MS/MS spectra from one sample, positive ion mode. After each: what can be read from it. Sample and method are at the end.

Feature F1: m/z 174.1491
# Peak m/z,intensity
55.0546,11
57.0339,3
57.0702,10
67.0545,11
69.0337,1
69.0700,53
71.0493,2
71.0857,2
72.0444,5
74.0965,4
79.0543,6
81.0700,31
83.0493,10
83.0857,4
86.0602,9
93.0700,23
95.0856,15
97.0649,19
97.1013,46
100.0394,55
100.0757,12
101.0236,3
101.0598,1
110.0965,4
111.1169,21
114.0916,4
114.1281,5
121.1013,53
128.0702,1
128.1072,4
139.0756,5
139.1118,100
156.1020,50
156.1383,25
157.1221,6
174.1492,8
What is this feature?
C9H20NO2+; most likely C9H19NO2 as [M+H]+. No structure assigned. Likely class: Fatty Acyls. Estimated probability 0.88. It comes off at 1.3 min. Collision energy 30.
Peaks: 174.1492: C9H20NO2+ (precursor) | 157.1221: C9H17O2+ loss of NH3 | 156.1383: C9H18NO+ loss of H2O | 139.1118: C9H15O+ loss of H2O + NH3 | 121.1013: C9H13+ loss of 2 H2O + NH3 | 114.1281: C7H16N+ loss of C2H4O2 | 111.1169: C8H15+ loss of CH5NO2 | 110.0965: C7H12N+ loss of C2H8O2 | 100.0757: C5H10NO+ loss of C4H10O | 97.1013: C7H13+ loss of C2H7NO2 | 97.0649: C6H9O+ loss of C3H11NO | 95.0856: C7H11+ loss of C2H9NO2 | 93.0700: C7H9+ loss of C2H11NO2 | 86.0602: C4H8NO+ loss of C5H12O | 83.0857: C6H11+ loss of C3H9NO2 | 83.0493: C5H7O+ loss of C4H13NO | 81.0700: C6H9+ loss of C3H11NO2 | 79.0543: C6H7+ loss of C3H13NO2 | 72.0444: C3H6NO+ | 69.0700: C5H9+ | 67.0545: C5H7+ | 57.0702: C4H9+ | 55.0546: C4H7+

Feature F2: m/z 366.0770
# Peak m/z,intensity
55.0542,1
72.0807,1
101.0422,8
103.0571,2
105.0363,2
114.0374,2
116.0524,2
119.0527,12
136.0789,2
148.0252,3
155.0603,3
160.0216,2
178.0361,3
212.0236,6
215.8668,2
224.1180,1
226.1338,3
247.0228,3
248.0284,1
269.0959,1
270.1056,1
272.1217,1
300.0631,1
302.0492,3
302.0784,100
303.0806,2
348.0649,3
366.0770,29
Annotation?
No confident match or formula. It comes off at 1.4 min. Collision energy 30.

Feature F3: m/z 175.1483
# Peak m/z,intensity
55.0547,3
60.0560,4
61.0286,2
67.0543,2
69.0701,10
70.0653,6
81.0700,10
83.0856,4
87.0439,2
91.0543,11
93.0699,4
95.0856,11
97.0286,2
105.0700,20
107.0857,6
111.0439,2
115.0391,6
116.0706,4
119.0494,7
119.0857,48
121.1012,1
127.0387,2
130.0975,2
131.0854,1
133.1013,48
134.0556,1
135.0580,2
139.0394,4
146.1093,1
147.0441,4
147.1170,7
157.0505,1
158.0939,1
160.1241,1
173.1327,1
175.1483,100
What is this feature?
Precursor loses C2H4 to 147.1170, C3H6 to 133.1013, C4H8 to 119.0857, C5H8 to 107.0857. Small ions: 147.1170 C11H15+, 133.1013 C10H13+, 119.0857 C9H11+, 107.0857 C8H11+, 105.0700 C8H9+, 95.0856 C7H11+, 93.0699 C7H9+, 91.0543 C7H7+, 83.0856 C6H11+, 81.0700 C6H9+, 69.0701 C5H9+, 55.0547 C4H7+. Commonly read as 91.0543 (benzyl or tropylium), though other structures fit. It comes off at 2.3 min. Collision energy 30.

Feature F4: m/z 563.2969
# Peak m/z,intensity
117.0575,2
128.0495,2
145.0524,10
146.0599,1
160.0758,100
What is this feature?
Formula candidates: C29H43N2O9+ (score 0.69, explains 100%). It comes off at 3.0 min. Collision energy 30.

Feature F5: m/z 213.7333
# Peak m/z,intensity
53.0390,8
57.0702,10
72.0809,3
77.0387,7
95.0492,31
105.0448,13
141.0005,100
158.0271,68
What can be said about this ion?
Not annotated. It comes off at 3.1 min. Collision energy 30.

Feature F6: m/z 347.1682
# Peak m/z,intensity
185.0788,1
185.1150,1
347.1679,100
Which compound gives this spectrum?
Tentative composition C14H28NaO8+. Estimated probability 0.89. It comes off at 4.9 min. Collision energy 30.
Peaks: 347.1679: C14H28NaO8+ (precursor) | 185.1150: C8H18NaO3+ | 185.0788: C7H14NaO4+

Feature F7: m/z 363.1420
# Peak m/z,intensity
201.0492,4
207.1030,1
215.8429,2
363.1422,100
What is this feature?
The ion is C14H28KO8+. Another ion of the same compound would help confirm this. It comes off at 4.9 min. Collision energy 30.

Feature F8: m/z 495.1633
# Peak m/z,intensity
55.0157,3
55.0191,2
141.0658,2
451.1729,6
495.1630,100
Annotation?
The ion is C22H32KO10+. Another ion of the same compound would help confirm this. It comes off at 5.1 min. Collision energy 30.

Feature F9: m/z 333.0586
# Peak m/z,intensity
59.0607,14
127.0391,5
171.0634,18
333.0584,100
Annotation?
The ion is C11H18KO9+. Another ion of the same compound would help confirm this. It comes off at 5.6 min. Collision energy 30.

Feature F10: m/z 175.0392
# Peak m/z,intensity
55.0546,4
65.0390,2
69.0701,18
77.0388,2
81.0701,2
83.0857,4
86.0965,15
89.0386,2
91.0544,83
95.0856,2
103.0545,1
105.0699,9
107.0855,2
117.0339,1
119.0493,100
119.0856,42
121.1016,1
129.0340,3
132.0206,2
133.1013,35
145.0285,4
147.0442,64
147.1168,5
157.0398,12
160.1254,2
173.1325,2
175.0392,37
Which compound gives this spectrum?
Precursor loses CO to 147.0442. The spectrum may be mixed. It comes off at 6.0 min. Collision energy 30.

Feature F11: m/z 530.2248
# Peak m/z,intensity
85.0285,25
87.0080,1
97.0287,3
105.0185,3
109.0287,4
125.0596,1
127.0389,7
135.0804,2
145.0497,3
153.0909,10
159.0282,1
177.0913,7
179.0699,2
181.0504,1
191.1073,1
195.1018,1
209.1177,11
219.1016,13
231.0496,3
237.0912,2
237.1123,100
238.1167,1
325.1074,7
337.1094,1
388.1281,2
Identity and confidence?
Small ions: 127.0389 C6H7O3+, 85.0285 C4H5O2+. It comes off at 6.1 min. Collision energy 30.

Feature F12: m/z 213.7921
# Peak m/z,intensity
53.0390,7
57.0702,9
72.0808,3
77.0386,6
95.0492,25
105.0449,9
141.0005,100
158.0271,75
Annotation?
Unassigned. The spectrum may be mixed. It comes off at 6.2 min. Collision energy 30.

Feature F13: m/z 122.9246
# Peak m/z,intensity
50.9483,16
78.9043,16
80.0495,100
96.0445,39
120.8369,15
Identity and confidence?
Unknown. It comes off at 7.1 min. Collision energy 30.

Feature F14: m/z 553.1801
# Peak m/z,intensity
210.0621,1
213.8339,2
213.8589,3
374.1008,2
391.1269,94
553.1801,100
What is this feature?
Precursor loses C6H10O5 to 391.1269. Formula candidates: C26H30N2NaO10+ (score 0.32, explains 73%); C32H29N2O5S+ (score 0.13, explains 73%). It comes off at 7.5 min. Collision energy 30.

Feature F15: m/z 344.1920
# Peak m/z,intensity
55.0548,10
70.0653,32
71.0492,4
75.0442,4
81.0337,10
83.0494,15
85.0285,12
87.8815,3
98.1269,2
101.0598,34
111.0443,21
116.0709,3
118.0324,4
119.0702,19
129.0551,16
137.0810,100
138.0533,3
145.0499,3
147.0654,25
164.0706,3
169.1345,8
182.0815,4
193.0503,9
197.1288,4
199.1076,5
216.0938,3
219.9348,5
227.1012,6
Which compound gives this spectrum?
Formula candidates: C13H30NO9+ (score 0.85, explains 76%). Under C13H30NO9+: fragment formulas: 147.0654 C6H11O4+, 137.0810 C5H13O4+, 129.0551 C6H9O3+, 119.0702 C5H11O3+, 111.0443 C6H7O2+, 101.0598 C5H9O2+, 85.0285 C4H5O2+, 83.0494 C5H7O+, 81.0337 C5H5O+, 75.0442 C3H7O2+, 71.0492 C4H7O+, 55.0548 C4H7+. It comes off at 7.8 min. Collision energy 30.

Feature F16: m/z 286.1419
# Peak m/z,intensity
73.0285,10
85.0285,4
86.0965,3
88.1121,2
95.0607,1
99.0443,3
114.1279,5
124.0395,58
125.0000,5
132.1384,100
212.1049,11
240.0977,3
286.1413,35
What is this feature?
Tentative composition C10H25NO6P+. Estimated probability 0.58. It comes off at 8.2 min. Collision energy 30.
Peaks: 286.1413: C10H25NO6P+ (precursor) | 212.1049: C7H19NO4P+ loss of C3H6O2 | 132.1384: C7H18NO+ | 125.0000: C2H6O4P+ | 124.0395: C6H6NO2+ | 114.1279: C7H16N+ | 85.0285: C4H5O2+ | 73.0285: C3H5O2+

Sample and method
Organism: Arabidopsis thaliana
Acquired on: Thermo Q Exactive HF hybrid Orbitrap
Method: HILIC amide, positive mode
Material: plant tissue
Study: Arabidopsis Nit1 knockout metabolomics
